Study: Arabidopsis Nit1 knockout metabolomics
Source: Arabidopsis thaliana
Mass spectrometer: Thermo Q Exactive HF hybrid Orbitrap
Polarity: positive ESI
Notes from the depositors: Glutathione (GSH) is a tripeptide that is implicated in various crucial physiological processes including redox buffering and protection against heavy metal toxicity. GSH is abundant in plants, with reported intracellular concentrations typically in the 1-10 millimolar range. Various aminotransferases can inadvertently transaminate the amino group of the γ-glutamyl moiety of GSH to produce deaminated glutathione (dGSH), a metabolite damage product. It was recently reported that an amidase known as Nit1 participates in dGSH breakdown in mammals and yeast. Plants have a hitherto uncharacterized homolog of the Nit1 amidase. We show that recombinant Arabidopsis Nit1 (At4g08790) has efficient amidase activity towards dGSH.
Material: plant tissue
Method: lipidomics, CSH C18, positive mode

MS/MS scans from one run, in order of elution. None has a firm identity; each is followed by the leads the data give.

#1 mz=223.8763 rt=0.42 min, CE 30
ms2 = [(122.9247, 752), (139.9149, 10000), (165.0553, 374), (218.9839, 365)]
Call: Likely inorganic or metal-containing ion. (p = 0.80)

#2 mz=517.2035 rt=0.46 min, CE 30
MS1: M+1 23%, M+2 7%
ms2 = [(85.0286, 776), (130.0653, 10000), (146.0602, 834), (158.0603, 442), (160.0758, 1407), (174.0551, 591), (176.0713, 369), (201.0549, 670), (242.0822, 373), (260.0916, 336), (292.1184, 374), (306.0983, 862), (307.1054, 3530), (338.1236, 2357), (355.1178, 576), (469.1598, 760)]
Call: Tentatively O=C(O)Cc1cn(C2OC(CO)C(O)C(O)C2OC2OC(CO)C(O)C(O)C2O)c2ccccc12 or a related isomer (C22H29NO12, [M+NH4]+). (p = 0.68).
Fragment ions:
85.0286 C4H5O2+
130.0653 C9H8N+
146.0602 C9H8NO+
158.0603 C10H8NO+
160.0758 C10H10NO+
174.0551 C10H8NO2+
201.0549 C12H9O3+
306.0983 C15H16NO6+
307.1054 C15H17NO6+•
338.1236 C16H20NO7+ (C6H13NO5 lost)
355.1178 C20H19O6+ (C2H14N2O6 lost)

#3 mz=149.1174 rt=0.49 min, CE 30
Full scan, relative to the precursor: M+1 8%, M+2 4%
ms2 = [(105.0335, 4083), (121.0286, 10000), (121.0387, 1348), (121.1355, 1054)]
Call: Best ion formula, uncertain: C7H17O3+.

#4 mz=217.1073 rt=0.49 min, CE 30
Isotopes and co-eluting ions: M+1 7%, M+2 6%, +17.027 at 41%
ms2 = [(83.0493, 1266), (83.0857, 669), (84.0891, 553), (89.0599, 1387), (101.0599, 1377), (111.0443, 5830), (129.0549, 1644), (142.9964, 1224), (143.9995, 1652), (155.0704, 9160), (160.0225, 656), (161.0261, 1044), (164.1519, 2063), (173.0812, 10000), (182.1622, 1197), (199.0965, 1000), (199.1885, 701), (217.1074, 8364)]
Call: Tentatively Lactone G (AA-DEG), O=C1CCCCC(=O)OCCOCCO1 (C10H16O5, [M+H]+). (p = 0.60).
Fragment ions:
83.0493 C5H7O+ (C5H10O4 lost)
83.0857 C6H11+ (C4H6O5 lost)
89.0599 C4H9O2+ (C6H8O3 lost)
101.0599 C5H9O2+ (C5H8O3 lost)
111.0443 C6H7O2+ (C4H10O3 lost)
129.0549 C6H9O3+ (C4H8O2 lost)
155.0704 C8H11O3+ (C2H6O2 lost)
173.0812 C8H13O4+ (C2H4O lost)
199.0965 C10H15O4+ (H2O lost)
217.1074 C10H17O5+ precursor
Possible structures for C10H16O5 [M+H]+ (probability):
60% Lactone G (AA-DEG), O=C1CCCCC(=O)OCCOCCO1
40% something else

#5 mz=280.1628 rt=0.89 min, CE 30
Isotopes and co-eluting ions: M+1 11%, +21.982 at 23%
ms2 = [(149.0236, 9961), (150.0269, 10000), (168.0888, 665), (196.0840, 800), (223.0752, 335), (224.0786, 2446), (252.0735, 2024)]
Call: The ion is C16H23O4+. What was isolated is the M+1 isotope of that ion.

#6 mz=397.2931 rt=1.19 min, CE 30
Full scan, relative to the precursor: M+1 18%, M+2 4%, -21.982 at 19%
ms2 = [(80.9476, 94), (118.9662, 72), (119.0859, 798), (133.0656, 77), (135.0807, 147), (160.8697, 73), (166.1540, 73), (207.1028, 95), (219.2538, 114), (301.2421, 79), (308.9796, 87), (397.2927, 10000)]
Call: Small ions: 135.0807 C9H11O+, 119.0859 C9H11+.

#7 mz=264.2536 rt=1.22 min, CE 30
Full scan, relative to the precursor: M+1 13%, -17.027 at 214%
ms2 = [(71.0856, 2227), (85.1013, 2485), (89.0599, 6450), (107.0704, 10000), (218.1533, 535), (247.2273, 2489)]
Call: Likely formula C14H30O3 ([M+NH4]+, ion C14H34NO3+). (p = 0.90).
Fragment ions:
71.0856 C5H11+ (C9H23NO3 lost)
85.1013 C6H13+ (C8H21NO3 lost)
107.0704 C4H11O3+ (C10H23N lost)
247.2273 C14H31O3+ (NH3 lost)
Possible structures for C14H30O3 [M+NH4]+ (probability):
42% 2-(2-decoxyethoxy)ethanol, CCCCCCCCCCOCCOCCO
5% 2-[2-(8-methylnonoxy)ethoxy]ethanol, CC(C)CCCCCCCOCCOCCO
4% 2-[2-(3-methylnonoxy)ethoxy]ethanol, CCCCCCC(C)CCOCCOCCO
3% 2-[2-(7-methylnonoxy)ethoxy]ethanol, CCC(C)CCCCCCOCCOCCO
46% something else

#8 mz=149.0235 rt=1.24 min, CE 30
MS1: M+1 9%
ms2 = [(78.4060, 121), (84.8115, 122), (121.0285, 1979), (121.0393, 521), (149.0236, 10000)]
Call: The ion is C8H5O3+. (p = 1.00).
Fragment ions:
121.0285 C7H5O2+ (CO lost)
149.0236 C8H5O3+ precursor

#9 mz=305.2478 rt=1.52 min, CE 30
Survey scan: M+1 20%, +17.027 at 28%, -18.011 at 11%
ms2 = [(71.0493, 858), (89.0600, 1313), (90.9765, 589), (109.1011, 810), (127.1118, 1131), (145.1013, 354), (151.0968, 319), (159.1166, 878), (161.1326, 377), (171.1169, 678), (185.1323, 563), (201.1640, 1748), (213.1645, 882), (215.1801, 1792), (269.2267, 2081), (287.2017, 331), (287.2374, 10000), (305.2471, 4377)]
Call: Likely formula C20H32O2 ([M+H]+, ion C20H33O2+). (p = 0.84).
Fragment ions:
71.0493 C4H7O+
109.1011 C8H13+ (C12H20O2 lost)
127.1118 C8H15O+ (C12H18O lost)
159.1166 C12H15+ (C8H18O2 lost)
201.1640 C15H21+ (C5H12O2 lost)
215.1801 C16H23+ (C4H10O2 lost)
269.2267 C20H29+ (2 H2O lost)
287.2374 C20H31O+ (H2O lost)
305.2471 C20H33O2+ precursor
Possible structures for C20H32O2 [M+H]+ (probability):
8% C=C1CCC(C(C)CCC(=O)C(C)C)C(O)C2C(C)=CCC12
4% C=C1CCC(=O)C(C)CCC2C1CC2(C)CCC(=O)C(C)C
88% something else

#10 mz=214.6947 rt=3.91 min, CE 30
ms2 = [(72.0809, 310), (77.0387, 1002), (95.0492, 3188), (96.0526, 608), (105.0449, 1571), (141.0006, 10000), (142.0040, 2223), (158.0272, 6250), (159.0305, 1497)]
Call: No confident match or formula. The spectrum may be mixed.

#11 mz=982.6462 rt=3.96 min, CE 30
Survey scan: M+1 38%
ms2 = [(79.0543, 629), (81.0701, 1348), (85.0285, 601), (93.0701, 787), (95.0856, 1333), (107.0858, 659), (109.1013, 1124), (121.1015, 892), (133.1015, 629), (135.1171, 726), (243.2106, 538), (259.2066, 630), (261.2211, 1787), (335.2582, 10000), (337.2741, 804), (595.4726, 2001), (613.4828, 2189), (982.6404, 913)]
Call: Small ions: 135.1171 C10H15+, 133.1015 C10H13+, 121.1015 C9H13+, 109.1013 C8H13+, 107.0858 C8H11+, 95.0856 C7H11+, 93.0701 C7H9+, 85.0285 C4H5O2+, 81.0701 C6H9+, 79.0543 C6H7+.

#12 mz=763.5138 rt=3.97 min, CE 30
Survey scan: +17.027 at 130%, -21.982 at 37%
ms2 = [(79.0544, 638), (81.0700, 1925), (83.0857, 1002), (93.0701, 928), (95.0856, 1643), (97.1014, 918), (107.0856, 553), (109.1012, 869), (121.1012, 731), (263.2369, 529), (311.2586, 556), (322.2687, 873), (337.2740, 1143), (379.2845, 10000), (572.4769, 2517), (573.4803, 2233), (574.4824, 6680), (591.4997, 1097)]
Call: Best ion formula, uncertain: C40H76O11P+. This ion alone may not settle the call. (p = 0.74).
Fragment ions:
79.0544 C6H7+
81.0700 C6H9+
83.0857 C6H11+
93.0701 C7H9+
95.0856 C7H11+
97.1014 C7H13+
107.0856 C8H11+
109.1012 C8H13+
121.1012 C9H13+
263.2369 C18H31O+
311.2586 C19H35O3+
337.2740 C21H37O3+
379.2845 C23H39O4+
591.4997 C37H67O5+ (C3H9O6P lost)

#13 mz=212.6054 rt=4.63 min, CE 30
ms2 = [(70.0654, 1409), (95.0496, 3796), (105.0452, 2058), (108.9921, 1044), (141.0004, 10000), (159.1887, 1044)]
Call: No annotation.

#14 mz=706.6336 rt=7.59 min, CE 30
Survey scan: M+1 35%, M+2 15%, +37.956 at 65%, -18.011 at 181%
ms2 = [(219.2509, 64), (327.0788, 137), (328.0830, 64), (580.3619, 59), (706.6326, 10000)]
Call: The ion is C42H85NNaO5+. This ion alone may not settle the call.

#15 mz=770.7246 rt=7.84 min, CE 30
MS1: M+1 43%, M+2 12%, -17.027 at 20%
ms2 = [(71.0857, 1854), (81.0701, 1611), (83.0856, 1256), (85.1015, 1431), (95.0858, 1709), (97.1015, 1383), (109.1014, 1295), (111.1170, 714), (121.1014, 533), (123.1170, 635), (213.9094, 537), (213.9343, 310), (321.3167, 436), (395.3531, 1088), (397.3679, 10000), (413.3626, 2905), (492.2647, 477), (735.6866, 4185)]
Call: Losses from the precursor: H2O + NH3 to 735.6866. Small ions: 123.1170 C9H15+, 121.1014 C9H13+, 111.1170 C8H15+, 109.1014 C8H13+, 97.1015 C7H13+, 95.0858 C7H11+, 85.1015 C6H13+, 83.0856 C6H11+, 81.0701 C6H9+, 71.0857 C5H11+.
